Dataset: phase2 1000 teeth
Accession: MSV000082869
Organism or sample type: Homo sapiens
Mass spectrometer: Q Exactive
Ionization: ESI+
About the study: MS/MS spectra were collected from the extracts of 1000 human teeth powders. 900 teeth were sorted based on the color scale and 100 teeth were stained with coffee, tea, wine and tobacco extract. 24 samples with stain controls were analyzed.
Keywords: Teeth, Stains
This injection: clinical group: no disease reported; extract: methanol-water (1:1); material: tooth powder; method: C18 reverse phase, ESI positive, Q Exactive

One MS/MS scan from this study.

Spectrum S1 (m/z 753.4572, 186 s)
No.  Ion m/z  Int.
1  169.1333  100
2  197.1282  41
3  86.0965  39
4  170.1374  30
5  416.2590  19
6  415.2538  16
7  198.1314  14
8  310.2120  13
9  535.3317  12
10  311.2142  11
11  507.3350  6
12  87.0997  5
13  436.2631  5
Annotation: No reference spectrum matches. No confident formula. Small ions: 169.1333 C9H17N2O+, 86.0965 C5H12N+. Commonly read as 86.0965 (leucine or isoleucine immonium), though other structures fit.
